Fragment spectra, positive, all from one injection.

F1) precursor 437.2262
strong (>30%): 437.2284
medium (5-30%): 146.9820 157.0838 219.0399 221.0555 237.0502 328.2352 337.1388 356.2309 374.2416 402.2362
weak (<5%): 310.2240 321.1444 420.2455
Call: Likely bis(2-butoxyethyl) 2-(3-hydroxybutoxy)ethyl phosphate, CCCCOCCOP(=O)(OCCOCCCC)OCCOCCC(C)O or a close isomer (C18H39O8P, [M+Na]+). Class: Organic phosphoric acids and derivatives. (p = 0.75). tR 4.7 min.
Fragment ions: m/z 146.9820 C2H5NaO4P+; m/z 157.0838 C6H14NaO3+; m/z 219.0399 C6H13NaO5P+; m/z 221.0555 C6H15NaO5P+; m/z 237.0502 C6H15NaO6P+; m/z 321.1444 C12H27NaO6P+; m/z 337.1388 C12H27NaO7P+; m/z 437.2284 C18H39NaO8P+ precursor
Chance of each structure for C18H39O8P [M+Na]+: bis(2-butoxyethyl) 2-(3-hydroxybutoxy)ethyl phosphate, CCCCOCCOP(=O)(OCCOCCCC)OCCOCCC(C)O, p=0.43; bis(2-butoxyethyl) 2-(4-hydroxybutoxy)ethyl phosphate, CCCCOCCOP(=O)(OCCOCCCC)OCCOCCCCO, p=0.05; CCCCOCCOP(OCCOCCC(C)O)OCCOCC(O)CC (in silico), p=0.03; not listed, p=0.49

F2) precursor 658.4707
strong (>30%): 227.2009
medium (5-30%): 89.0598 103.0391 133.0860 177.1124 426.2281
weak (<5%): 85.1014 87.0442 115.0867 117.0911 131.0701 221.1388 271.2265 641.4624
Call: [M+NH4]+ of C32H64O12; a weak lead is CCCCCCCCCCCC(=O)OCCOCCOCCOCCOCCOCCOCCOCCOCCOCCO or something close to it. (p = 0.53). tR 5.3 min.
Fragment ions: m/z 85.1014 C6H13+; m/z 87.0442 C4H7O2+; m/z 89.0598 C4H9O2+; m/z 103.0391 C4H7O3+; m/z 133.0860 C6H13O3+; m/z 177.1124 C8H17O4+; m/z 227.2009 C14H27O2+
Chance of each structure for C32H64O12 [M+NH4]+: CCCCCCCCCCCC(=O)OCCOCCOCCOCCOCCOCCOCCOCCOCCOCCO, p=0.53; not listed, p=0.47

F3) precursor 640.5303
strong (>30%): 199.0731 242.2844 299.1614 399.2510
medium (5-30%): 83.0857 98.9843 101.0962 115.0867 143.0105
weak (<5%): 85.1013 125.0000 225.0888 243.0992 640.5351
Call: Fragments with one fitting formula: 115.0867 C5H11N2O+, 83.0857 C6H11+. tR 5.3 min.

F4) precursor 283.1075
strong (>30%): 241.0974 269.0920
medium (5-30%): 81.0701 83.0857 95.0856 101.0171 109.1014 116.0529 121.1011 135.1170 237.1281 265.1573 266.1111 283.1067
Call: Tentative composition C16H15N2O3+. (p = 0.65). tR 4.9 min.
Fragment ions: m/z 81.0701 C6H9+; m/z 241.0974 C14H13N2O2+ (loss of C2H2O); m/z 269.0920 C15H13N2O3+ (loss of CH2); m/z 283.1067 C16H15N2O3+ precursor

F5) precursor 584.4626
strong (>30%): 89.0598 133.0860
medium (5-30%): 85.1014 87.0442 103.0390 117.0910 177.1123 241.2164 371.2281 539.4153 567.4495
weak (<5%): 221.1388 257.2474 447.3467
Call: Fragments with one fitting formula: 103.0390 C4H7O3+, 89.0598 C4H9O2+, 87.0442 C4H7O2+, 85.1014 C6H13+. tR 5.5 min.

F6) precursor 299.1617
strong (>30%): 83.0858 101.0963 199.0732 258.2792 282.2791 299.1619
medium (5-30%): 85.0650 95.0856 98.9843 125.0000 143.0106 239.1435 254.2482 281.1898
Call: Likely Bis(2-butoxyethyl) hydrogen phosphate, CCCCOCCOP(=O)(O)OCCOCCCC or a close isomer (C12H27O6P, [M+H]+). Class: Organic phosphoric acids and derivatives. (p = 0.78). tR 5.1 min.
Fragment ions: m/z 83.0858 C6H11+; m/z 85.0650 C5H9O+; m/z 95.0856 C7H11+; m/z 98.9843 H4O4P+; m/z 101.0963 C6H13O+; m/z 125.0000 C2H6O4P+; m/z 143.0106 C2H8O5P+; m/z 199.0732 C6H16O5P+; m/z 299.1619 C12H28O6P+ precursor
Chance of each structure for C12H27O6P [M+H]+: Bis(2-butoxyethyl) hydrogen phosphate, CCCCOCCOP(=O)(O)OCCOCCCC, p=0.41; not listed, p=0.59

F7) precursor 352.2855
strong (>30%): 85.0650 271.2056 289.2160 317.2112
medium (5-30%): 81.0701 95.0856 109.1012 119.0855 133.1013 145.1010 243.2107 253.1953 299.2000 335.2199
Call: Fragments with one fitting formula: 145.1010 C11H13+, 133.1013 C10H13+, 119.0855 C9H11+, 109.1012 C8H13+, 95.0856 C7H11+, 85.0650 C5H9O+, 81.0701 C6H9+. tR 4.8 min.

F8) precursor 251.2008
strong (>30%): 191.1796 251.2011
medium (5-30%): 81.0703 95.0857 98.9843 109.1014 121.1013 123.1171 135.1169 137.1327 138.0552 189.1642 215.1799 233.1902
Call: [M+H]+ of C16H26O2; a weak lead is Sclareolide, CC1(C)CCCC2(C)C1CCC1(C)OC(=O)CC12 or something close to it. Class: Naphthofurans. (p = 0.69). tR 4.7 min.
Fragment ions: m/z 81.0703 C6H9+; m/z 95.0857 C7H11+; m/z 109.1014 C8H13+; m/z 121.1013 C9H13+; m/z 123.1171 C9H15+; m/z 135.1169 C10H15+; m/z 137.1327 C10H17+; m/z 189.1642 C14H21+ (loss of C2H6O2); m/z 191.1796 C14H23+ (loss of C2H4O2); m/z 215.1799 C16H23+ (loss of 2 H2O); m/z 233.1902 C16H25O+ (loss of H2O); m/z 251.2011 C16H27O2+ precursor
Chance of each structure for C16H26O2 [M+H]+: Sclareolide, CC1(C)CCCC2(C)C1CCC1(C)OC(=O)CC12, p=0.32; CC1CCC2C(C)(C)CCCC23OC(=O)CC13C, p=0.07; CC1CC2C(C)(C)CCCC2(C)C2CC(=O)OC12, p=0.06; CC1CCC2C(C)(C)CCCC23CC(=O)OC13C, p=0.05; CC1CCCC2(C)C1CCC(C)C21CCC(=O)O1, p=0.03; not listed, p=0.47

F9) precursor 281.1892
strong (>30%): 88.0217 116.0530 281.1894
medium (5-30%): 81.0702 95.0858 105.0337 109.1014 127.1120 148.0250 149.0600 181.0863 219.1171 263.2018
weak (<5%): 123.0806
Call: Fragments with one fitting formula: 127.1120 C8H15O+, 109.1014 C8H13+, 95.0858 C7H11+, 81.0702 C6H9+. Candidate ion formulas, none certain: C12H29N2O3S+ 0.13. tR 4.9 min.

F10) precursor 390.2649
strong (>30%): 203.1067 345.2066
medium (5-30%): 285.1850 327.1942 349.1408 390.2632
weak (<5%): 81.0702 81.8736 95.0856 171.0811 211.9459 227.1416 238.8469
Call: Precursor loses C2H7N to 345.2066. Candidate ion formulas, none certain: C23H36NO4+ 0.84. If right, neutral C23H35NO4, [M+H]+. If C23H36NO4+: peaks explained: 345.2066 C21H29O4+, 327.1942 C21H27O3+, 285.1850 C19H25O2+, 203.1067 C13H15O2+, 171.0811 C12H11O+. tR 4.7 min.

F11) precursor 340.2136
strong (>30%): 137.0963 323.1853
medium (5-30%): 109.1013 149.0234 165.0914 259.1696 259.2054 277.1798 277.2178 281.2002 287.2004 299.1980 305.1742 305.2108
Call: Likely formula C18H26O5 ([M+NH4]+, ion C18H30NO5+). (p = 0.79). tR 4.6 min.
Fragment ions: m/z 109.1013 C8H13+; m/z 137.0963 C9H13O+; m/z 149.0234 C8H5O3+; m/z 165.0914 C10H13O2+; m/z 259.1696 C17H23O2+ (loss of CH7NO3); m/z 277.1798 C17H25O3+ (loss of CH5NO2); m/z 281.2002 C16H27NO3+•; m/z 305.1742 C18H25O4+ (loss of H2O + NH3); m/z 323.1853 C18H27O5+ (loss of NH3)

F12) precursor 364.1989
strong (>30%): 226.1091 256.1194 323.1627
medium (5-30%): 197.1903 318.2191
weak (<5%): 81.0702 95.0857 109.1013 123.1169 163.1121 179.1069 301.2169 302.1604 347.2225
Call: Tentative composition C17H26N5O4+. (p = 0.69). tR 4.9 min.
Fragment ions: m/z 226.1091 C14H14N2O+•
Chance of each structure for C17H25N5O4 [M+H]+: COCN(COC)c1nc(-c2ccccc2)nc(N(COC)COC)n1, p=0.16; not listed, p=0.84

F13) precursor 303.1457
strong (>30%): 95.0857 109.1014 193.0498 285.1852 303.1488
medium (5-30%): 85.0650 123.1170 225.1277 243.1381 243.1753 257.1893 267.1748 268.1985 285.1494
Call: Likely formula C18H20N2O ([M+Na]+, ion C18H20N2NaO+). This ion alone may not settle the call. (p = 0.79). tR 4.6 min.
Fragment ions: m/z 85.0650 C5H9O+; m/z 95.0857 C7H11+; m/z 109.1014 C8H13+; m/z 123.1170 C9H15+; m/z 193.0498 C11H8NNaO+•; m/z 225.1277 C16H17O+ (loss of C2H3N2Na); m/z 303.1488 C18H20N2NaO+ precursor

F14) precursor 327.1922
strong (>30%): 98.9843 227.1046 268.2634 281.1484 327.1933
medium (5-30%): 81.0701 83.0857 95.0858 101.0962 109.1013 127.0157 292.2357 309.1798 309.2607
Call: Fragments with one fitting formula: 109.1013 C8H13+, 95.0858 C7H11+, 83.0857 C6H11+, 81.0701 C6H9+. tR 4.9 min.

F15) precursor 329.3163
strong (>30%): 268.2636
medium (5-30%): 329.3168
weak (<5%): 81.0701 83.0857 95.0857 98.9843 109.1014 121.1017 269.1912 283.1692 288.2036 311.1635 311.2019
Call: Likely N,N-dimethyl-3-(tetradecanoylamino)propan-1-amine oxide, CCCCCCCCCCCCCC(=O)NCCC[N+](C)(C)[O-] or a close isomer (C19H40N2O2, [M+H]+). Class: Fatty Acyls. (p = 0.71). tR 5.0 min.
Fragment ions: m/z 268.2636 C17H34NO+ (loss of C2H7NO); m/z 329.3168 C19H41N2O2+ precursor
Chance of each structure for C19H40N2O2 [M+H]+: N,N-dimethyl-3-(tetradecanoylamino)propan-1-amine oxide, CCCCCCCCCCCCCC(=O)NCCC[N+](C)(C)[O-], p=0.71; not listed, p=0.29

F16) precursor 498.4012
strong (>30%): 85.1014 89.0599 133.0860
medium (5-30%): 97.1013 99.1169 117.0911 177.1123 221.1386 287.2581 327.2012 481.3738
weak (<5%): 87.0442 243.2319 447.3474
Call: [M+NH4]+ of C25H52O8; a weak lead is CCCCCCCCCCCOCCOCCOCCOCCOCCOCCOCCO or something close to it. Class: Organooxygen compounds. (p = 0.56). tR 5.2 min.
Fragment ions: m/z 85.1014 C6H13+; m/z 87.0442 C4H7O2+; m/z 89.0599 C4H9O2+; m/z 97.1013 C7H13+; m/z 99.1169 C7H15+; m/z 117.0911 C6H13O2+; m/z 133.0860 C6H13O3+; m/z 177.1123 C8H17O4+; m/z 221.1386 C10H21O5+; m/z 243.2319 C15H31O2+; m/z 327.2012 C14H31O8+; m/z 481.3738 C25H53O8+ (loss of NH3)
Chance of each structure for C25H52O8 [M+NH4]+: CCCCCCCCCCCOCCOCCOCCOCCOCCOCCOCCO, p=0.56; not listed, p=0.44

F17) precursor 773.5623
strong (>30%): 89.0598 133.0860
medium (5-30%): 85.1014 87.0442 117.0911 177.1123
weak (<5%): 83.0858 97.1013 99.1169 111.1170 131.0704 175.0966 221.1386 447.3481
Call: Tentative composition C39H81O14+. This ion alone may not settle the call. (p = 0.81). tR 5.4 min.
Fragment ions: m/z 85.1014 C6H13+; m/z 87.0442 C4H7O2+; m/z 89.0598 C4H9O2+; m/z 117.0911 C6H13O2+; m/z 131.0704 C6H11O3+; m/z 133.0860 C6H13O3+; m/z 177.1123 C8H17O4+

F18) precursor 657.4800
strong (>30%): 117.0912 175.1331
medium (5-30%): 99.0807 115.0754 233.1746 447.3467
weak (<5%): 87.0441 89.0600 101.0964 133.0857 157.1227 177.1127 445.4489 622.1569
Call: Likely PPG (11), CC(O)COC(C)COC(C)COC(C)COC(C)COC(C)COC(C)COC(C)COC(C)COC(C)COC(C)CO (C33H68O12, [M+H]+). Class: Organooxygen compounds. (p = 0.89). tR 4.7 min.
Fragment ions: m/z 99.0807 C6H11O+; m/z 115.0754 C6H11O2+; m/z 117.0912 C6H13O2+; m/z 175.1331 C9H19O3+; m/z 233.1746 C12H25O4+
Chance of each structure for C33H68O12 [M+H]+: PPG (11), CC(O)COC(C)COC(C)COC(C)COC(C)COC(C)COC(C)COC(C)COC(C)COC(C)COC(C)CO, p=0.89; not listed, p=0.11

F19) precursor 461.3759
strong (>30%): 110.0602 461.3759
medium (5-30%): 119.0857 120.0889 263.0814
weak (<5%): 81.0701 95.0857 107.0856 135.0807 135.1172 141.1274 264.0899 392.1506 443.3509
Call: Tentative composition C28H49N2O3+. This scan alone may not settle the call. (p = 0.54). tR 4.9 min.
Fragment ions: m/z 81.0701 C6H9+; m/z 95.0857 C7H11+; m/z 107.0856 C8H11+; m/z 110.0602 C6H8NO+; m/z 119.0857 C9H11+; m/z 135.0807 C9H11O+; m/z 135.1172 C10H15+; m/z 141.1274 C9H17O+; m/z 461.3759 C28H49N2O3+ precursor

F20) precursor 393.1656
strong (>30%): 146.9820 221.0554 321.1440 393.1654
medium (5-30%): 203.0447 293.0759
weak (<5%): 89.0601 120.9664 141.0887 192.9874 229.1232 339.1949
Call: Likely formula C15H31O8P ([M+Na]+, ion C15H31NaO8P+). Class: Organic phosphoric acids and derivatives. (p = 0.89). tR 4.7 min.
Fragment ions: m/z 146.9820 C2H5NaO4P+; m/z 203.0447 C6H13NaO4P+; m/z 221.0554 C6H15NaO5P+; m/z 293.0759 C9H19NaO7P+; m/z 321.1440 C12H27NaO6P+ (loss of C3H4O2); m/z 393.1654 C15H31NaO8P+ precursor
Chance of each structure for C15H31O8P [M+Na]+: 2-[bis(2-butoxyethoxy)phosphoryloxy]ethyl formate, CCCCOCCOP(=O)(OCCOC=O)OCCOCCCC, p=0.28; CCCCOCCOP(=O)(OCCOCCCC)OCCC(=O)O (in silico), p=0.13; not listed, p=0.59

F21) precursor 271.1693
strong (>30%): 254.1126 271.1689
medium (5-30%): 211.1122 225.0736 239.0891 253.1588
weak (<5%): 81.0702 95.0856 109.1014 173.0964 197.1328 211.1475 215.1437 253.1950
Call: The ion is C18H23O2+. tR 5.0 min.

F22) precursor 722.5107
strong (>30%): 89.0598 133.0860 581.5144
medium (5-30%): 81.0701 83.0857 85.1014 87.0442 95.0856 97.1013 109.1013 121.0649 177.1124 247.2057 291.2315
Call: [M+NH4]+ of C37H68O12; a weak lead is CCCCCCCCCc1ccc(OCCOCCOCCOCCOCCOCCOCCOCCOCCOCCOCCO)cc1 or something close to it. Class: Phenol ethers. (p = 0.52). tR 5.4 min.
Fragment ions: m/z 81.0701 C6H9+; m/z 83.0857 C6H11+; m/z 85.1014 C6H13+; m/z 87.0442 C4H7O2+; m/z 89.0598 C4H9O2+; m/z 95.0856 C7H11+; m/z 97.1013 C7H13+; m/z 109.1013 C8H13+; m/z 121.0649 C8H9O+; m/z 133.0860 C6H13O3+; m/z 177.1124 C8H17O4+; m/z 247.2057 C17H27O+; m/z 291.2315 C19H31O2+; m/z 581.5144 C36H69O5+
Chance of each structure for C37H68O12 [M+NH4]+: CCCCCCCCCc1ccc(OCCOCCOCCOCCOCCOCCOCCOCCOCCOCCOCCO)cc1, p=0.34; CCCCCCC(C)(C)c1ccc(OCCOCCOCCOCCOCCOCCOCCOCCOCCOCCOCCO)cc1, p=0.09; CCC(C)CCC(CC)c1ccc(OCCOCCOCCOCCOCCOCCOCCOCCOCCOCCOCCO)cc1, p=0.04; not listed, p=0.53

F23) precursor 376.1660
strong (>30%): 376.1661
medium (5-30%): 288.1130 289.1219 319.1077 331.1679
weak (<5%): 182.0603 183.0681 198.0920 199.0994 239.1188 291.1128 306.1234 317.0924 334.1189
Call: Likely formula C22H21N3O3 ([M+H]+, ion C22H22N3O3+). (p = 0.79). tR 5.0 min.
Fragment ions: m/z 182.0603 C12H8NO+; m/z 183.0681 C12H9NO+•; m/z 198.0920 C13H12NO+; m/z 199.0994 C13H13NO+•; m/z 239.1188 C15H15N2O+; m/z 288.1130 C18H14N3O+ (loss of C4H8O2); m/z 289.1219 C20H17O2+ (loss of C2H5N3O); m/z 291.1128 C18H15N2O2+ (loss of C4H7NO); m/z 306.1234 C18H16N3O2+ (loss of C4H6O); m/z 317.0924 C19H13N2O3+ (loss of C3H9N); m/z 319.1077 C19H15N2O3+ (loss of C3H7N); m/z 331.1679 C21H21N3O+•; m/z 334.1189 C19H16N3O3+ (loss of C3H6); m/z 376.1661 C22H22N3O3+ precursor

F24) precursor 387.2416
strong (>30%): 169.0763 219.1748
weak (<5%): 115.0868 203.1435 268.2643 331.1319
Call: Candidate ion formulas, none certain: C26H31N2O+ 0.14. tR 4.8 min.

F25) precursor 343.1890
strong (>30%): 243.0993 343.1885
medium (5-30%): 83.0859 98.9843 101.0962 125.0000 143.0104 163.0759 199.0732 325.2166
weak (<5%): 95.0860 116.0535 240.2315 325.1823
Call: [M+H]+ of C14H31O7P; a weak lead is bis(2-butoxyethyl) 2-hydroxyethyl phosphate, CCCCOCCOP(=O)(OCCO)OCCOCCCC or something close to it. Class: Organic phosphoric acids and derivatives. (p = 0.52). tR 4.7 min.
Fragment ions: m/z 83.0859 C6H11+; m/z 95.0860 C7H11+; m/z 98.9843 H4O4P+; m/z 101.0962 C6H13O+; m/z 125.0000 C2H6O4P+; m/z 143.0104 C2H8O5P+; m/z 163.0759 C10H11O2+; m/z 199.0732 C6H16O5P+; m/z 243.0993 C8H20O6P+; m/z 343.1885 C14H32O7P+ precursor
Chance of each structure for C14H31O7P [M+H]+: bis(2-butoxyethyl) 2-hydroxyethyl phosphate, CCCCOCCOP(=O)(OCCO)OCCOCCCC, p=0.36; CCCCOCCOCCOP(=O)(O)OCCOCCCC (in silico), p=0.05; not listed, p=0.59

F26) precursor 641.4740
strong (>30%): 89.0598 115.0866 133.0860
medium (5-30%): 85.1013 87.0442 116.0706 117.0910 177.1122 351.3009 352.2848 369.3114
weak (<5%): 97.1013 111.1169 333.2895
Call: Fragments with one fitting formula: 116.0706 C5H10NO2+, 115.0866 C5H11N2O+, 89.0598 C4H9O2+, 87.0442 C4H7O2+, 85.1013 C6H13+. Candidate ion formulas, none certain: C35H65N2O8+ 0.37. tR 5.4 min.

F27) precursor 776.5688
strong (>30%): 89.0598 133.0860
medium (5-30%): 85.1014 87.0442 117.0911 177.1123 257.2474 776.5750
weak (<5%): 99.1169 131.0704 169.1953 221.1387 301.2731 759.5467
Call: Tentative composition C38H82NO14+. Class: Organooxygen compounds. (p = 0.50). tR 5.3 min.
Fragment ions: m/z 85.1014 C6H13+; m/z 87.0442 C4H7O2+; m/z 89.0598 C4H9O2+; m/z 99.1169 C7H15+; m/z 117.0911 C6H13O2+; m/z 131.0704 C6H11O3+; m/z 133.0860 C6H13O3+; m/z 169.1953 C12H25+; m/z 177.1123 C8H17O4+; m/z 221.1387 C10H21O5+; m/z 257.2474 C16H33O2+; m/z 301.2731 C18H37O3+; m/z 759.5467 C38H79O14+ (loss of NH3); m/z 776.5750 C38H82NO14+ precursor
Chance of each structure for C38H78O14 [M+NH4]+: CCCCCCCCCCCCOCCOCCOCCOCCOCCOCCOCCOCCOCCOCCOCCOCCOCCO, p=0.42; not listed, p=0.58

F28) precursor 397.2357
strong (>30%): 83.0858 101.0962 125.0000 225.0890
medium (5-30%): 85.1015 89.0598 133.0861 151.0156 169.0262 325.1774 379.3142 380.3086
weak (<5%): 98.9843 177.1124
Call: Tentative composition C18H38O7P+. Class: Organic phosphoric acids and derivatives. (p = 0.87). tR 5.0 min.
Fragment ions: m/z 83.0858 C6H11+; m/z 85.1015 C6H13+; m/z 89.0598 C4H9O2+; m/z 98.9843 H4O4P+; m/z 101.0962 C6H13O+; m/z 125.0000 C2H6O4P+; m/z 133.0861 C6H13O3+; m/z 151.0156 C4H8O4P+; m/z 169.0262 C4H10O5P+; m/z 177.1124 C8H17O4+; m/z 225.0890 C8H18O5P+; m/z 325.1774 C14H30O6P+ (loss of C4H8O)
Chance of each structure: bis(2-butoxyethyl) 2-(3-hydroxybutoxy)ethyl phosphate, CCCCOCCOP(=O)(OCCOCCCC)OCCOCCC(C)O as [M+H-H2O]+, p=0.30; CCCCCCCCCCC=COCCOCCOCCOP(=O)(O)O as [M+H]+, p=0.06; not listed, p=0.64

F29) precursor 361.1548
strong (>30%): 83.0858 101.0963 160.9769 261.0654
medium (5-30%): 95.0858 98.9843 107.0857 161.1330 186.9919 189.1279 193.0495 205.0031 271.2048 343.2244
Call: Fragments with one fitting formula: 161.1330 C12H17+, 107.0857 C8H11+, 101.0963 C6H13O+, 95.0858 C7H11+, 83.0858 C6H11+. Candidate ion formulas, none certain: C13H31O7P2+ 0.10. tR 5.0 min.

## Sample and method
Species: Amycolatopsis
Acquired on: Q-Exactive
Study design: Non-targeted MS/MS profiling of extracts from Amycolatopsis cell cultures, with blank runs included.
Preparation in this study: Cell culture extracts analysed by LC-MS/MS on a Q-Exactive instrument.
Material: cell culture extract
Method: Q-Exactive LC-MS/MS
Dataset: Amycolatopsis Extracts
